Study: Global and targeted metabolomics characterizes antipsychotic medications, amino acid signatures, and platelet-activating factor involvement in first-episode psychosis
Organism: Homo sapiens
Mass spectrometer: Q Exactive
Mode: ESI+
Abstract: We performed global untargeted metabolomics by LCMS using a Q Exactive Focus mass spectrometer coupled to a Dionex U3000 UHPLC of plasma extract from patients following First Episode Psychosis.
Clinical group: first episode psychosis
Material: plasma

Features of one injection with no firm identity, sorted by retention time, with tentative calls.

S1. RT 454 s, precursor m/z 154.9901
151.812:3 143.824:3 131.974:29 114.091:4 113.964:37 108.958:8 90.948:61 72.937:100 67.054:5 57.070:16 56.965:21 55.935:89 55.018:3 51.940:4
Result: Reads as inorganic or metal-containing ion. Confidence 0.80.

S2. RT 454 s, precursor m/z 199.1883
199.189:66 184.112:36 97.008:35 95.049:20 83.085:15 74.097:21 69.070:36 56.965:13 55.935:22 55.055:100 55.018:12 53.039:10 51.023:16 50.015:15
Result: C12H24NO+; most likely C12H23NO as [M+H]+. No structure assigned. The selected precursor is its M+1 isotope peak. Confidence 0.91.

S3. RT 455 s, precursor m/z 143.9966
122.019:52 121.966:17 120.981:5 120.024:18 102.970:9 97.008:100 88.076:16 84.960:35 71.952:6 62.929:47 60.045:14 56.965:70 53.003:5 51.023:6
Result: Reads as inorganic or metal-containing ion. A better scan would help confirm this. Confidence 0.78.

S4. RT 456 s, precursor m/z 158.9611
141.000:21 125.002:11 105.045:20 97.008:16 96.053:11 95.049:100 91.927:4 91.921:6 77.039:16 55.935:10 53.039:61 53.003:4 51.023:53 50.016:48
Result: Formula: undetermined. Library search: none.

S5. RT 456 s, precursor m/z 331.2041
331.205:100[C16H31N2O3S+ (precursor)] 314.175:6 287.737:6 268.174:6[C15H26NOS+ loss of CH5NO2] 263.317:6 210.186:38[C13H24NO+] 97.011:10[C5H5S+] 96.902:5 81.070:9[C6H9+] 78.930:4 67.055:6[C5H7+] 58.995:45[C2H3S+] 56.050:6[C3H6N+] 55.054:6[C4H7+]
Result: C16H31N2O3S+; most likely C16H30N2O3S as [M+H]+. No structure assigned. A better scan would help confirm this. Confidence 0.76.

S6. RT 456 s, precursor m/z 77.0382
77.039:14[C6H5+ (precursor)] 72.937:9 69.933:2 55.935:4 53.039:13 53.003:4 51.023:100[C4H3+ loss of C2H2] 50.016:45[C4H2+•]
Result: [M+H-H2O]+ of C6H6O; best candidate, uncertain: Phenol, Oc1ccccc1. Confidence 0.68.
Chance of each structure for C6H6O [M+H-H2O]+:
- Phenol, Oc1ccccc1 68%
- not listed 32%

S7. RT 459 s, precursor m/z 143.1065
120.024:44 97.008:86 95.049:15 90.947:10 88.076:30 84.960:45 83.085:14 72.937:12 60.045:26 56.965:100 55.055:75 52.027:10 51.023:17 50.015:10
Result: C8H15O2+; most likely C8H14O2 as [M+H]+. No structure assigned. Much of the strong signal is not assigned to this ion.

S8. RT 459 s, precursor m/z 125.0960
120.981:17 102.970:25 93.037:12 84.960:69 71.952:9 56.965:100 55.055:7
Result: Ion formula C8H13O+; adduct and structure open. This ion alone may not settle the call. Much of the strong signal is not assigned to this ion.

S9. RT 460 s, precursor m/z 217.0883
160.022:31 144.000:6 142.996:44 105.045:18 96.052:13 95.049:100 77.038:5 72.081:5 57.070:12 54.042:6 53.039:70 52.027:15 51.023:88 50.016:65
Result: Small ions: 95.049 C6H7O+, 57.070 C4H9+, 53.039 C4H5+, 51.023 C4H3+. Candidate ion formulas, none certain: C10H17O3S+ (score 0.14, explains 54%). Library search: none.

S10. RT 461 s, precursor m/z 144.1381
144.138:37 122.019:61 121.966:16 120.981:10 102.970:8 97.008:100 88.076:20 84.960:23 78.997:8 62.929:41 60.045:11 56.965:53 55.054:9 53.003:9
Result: Ion formula C8H18NO+; adduct and structure open. A better scan would help confirm this. Much of the strong signal is not assigned to this ion.

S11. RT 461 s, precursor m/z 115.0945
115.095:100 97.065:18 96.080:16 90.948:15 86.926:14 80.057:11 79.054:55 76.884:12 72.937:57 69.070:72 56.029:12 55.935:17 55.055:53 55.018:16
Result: [M+H]+ of C6H11NO; best candidate, uncertain: Caprolactam, OC1=NCCCCC1. The selected precursor is its M+1 isotope peak. Confidence 0.67.

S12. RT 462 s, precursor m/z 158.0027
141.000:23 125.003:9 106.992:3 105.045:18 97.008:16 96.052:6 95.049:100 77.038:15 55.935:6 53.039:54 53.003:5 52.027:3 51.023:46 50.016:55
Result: Small ions: 53.039 C4H5+, 51.023 C4H3+. Formula: undetermined. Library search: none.

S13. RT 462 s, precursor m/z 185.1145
185.116:15[C8H18NaO3+ (precursor)] 179.180:12 91.924:13 83.085:14[C6H11+] 69.070:56[C5H9+] 57.070:24[C4H9+] 56.965:59 55.935:9 55.055:100[C4H7+] 55.018:20[C3H3O+] 53.002:13
Result: Tentative composition C8H18NaO3+. A better scan would help confirm this. Confidence 0.74.

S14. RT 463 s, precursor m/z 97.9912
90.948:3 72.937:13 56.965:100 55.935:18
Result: Reads as inorganic or metal-containing ion. Confidence 0.80.

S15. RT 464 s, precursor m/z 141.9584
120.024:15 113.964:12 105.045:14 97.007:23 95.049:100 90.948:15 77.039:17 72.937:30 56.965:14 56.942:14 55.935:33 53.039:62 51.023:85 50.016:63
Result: Reads as iron adduct ion (FeC3H4NO2+). Confidence 0.97.

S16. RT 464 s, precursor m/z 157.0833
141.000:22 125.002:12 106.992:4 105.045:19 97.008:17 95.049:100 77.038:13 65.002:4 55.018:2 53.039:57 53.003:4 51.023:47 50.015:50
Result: Tentative composition C6H14NaO3+. The call may need more than this one scan.

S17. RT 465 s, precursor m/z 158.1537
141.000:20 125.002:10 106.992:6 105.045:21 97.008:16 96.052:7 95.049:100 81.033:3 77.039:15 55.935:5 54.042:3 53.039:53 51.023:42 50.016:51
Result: Tentative composition C9H20NO+. The call may need more than this one scan. Much of the strong signal is not assigned to this ion.

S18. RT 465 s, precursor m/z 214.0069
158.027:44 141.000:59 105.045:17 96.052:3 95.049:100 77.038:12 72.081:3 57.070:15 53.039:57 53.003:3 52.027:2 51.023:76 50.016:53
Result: Formula: undetermined. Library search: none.

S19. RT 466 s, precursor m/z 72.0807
72.081:40[C4H10N+ (precursor)] 60.958:11 59.351:6 55.055:100[C4H7+ loss of NH3]
Result: Ion formula C4H10N+; adduct and structure open. Confidence 1.00.

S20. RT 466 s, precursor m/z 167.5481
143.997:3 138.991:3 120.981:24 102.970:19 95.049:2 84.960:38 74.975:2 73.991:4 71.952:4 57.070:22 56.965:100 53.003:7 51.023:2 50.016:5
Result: Reads as inorganic or metal-containing ion. Confidence 0.80.

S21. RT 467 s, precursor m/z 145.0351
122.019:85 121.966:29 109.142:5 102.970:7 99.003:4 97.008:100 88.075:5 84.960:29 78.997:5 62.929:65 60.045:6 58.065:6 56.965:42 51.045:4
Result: Formula: undetermined. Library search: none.

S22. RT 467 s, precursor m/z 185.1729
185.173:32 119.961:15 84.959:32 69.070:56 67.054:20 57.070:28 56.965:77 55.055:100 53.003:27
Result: Tentative composition C11H22NO+. The selected precursor is its M+1 isotope peak. Confidence 0.68.

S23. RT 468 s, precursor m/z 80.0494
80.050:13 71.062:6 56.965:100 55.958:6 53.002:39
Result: Ion formula C5H6N+; adduct and structure open. May be an in-source fragment. Much of the strong signal is not assigned to this ion.

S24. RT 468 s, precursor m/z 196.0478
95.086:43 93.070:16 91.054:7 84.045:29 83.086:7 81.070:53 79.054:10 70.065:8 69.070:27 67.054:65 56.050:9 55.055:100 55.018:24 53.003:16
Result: Small ions: 91.054 C7H7+, 84.045 C4H6NO+, 56.050 C3H6N+, 55.018 C3H3O+. Commonly read as 84.045 (glutamate or glutamine fragment), though other structures fit. Formula: undetermined. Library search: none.

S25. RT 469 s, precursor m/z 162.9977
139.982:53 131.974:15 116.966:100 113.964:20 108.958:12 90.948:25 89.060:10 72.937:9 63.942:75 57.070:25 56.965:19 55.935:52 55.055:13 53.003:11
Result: Reads as inorganic or metal-containing ion. Confidence 0.80.

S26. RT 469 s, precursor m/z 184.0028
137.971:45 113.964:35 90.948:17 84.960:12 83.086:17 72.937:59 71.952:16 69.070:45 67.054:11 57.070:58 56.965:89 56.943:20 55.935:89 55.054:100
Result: Reads as inorganic or metal-containing ion. Confidence 0.80.

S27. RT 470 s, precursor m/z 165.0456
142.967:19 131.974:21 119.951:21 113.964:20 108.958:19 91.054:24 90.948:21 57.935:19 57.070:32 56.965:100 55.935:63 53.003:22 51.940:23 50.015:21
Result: Small ions: 91.054 C7H7+. Commonly read as 91.054 (benzyl or tropylium), though other structures fit. Formula: undetermined. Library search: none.

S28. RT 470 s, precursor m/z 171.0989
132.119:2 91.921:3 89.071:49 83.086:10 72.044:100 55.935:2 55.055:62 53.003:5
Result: Formula: undetermined. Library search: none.

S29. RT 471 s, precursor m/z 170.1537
170.154:11[C10H20NO+ (precursor)] 97.008:3 89.071:41 83.085:11[C6H11+ loss of C4H9NO] 72.044:100[C3H6NO+ loss of C7H14] 56.965:2 55.935:3 55.055:53[C4H7+] 53.039:3 53.003:10[C3HO+]
Result: C10H20NO+; most likely C10H19NO as [M+H]+. No structure assigned. Confidence 0.80.
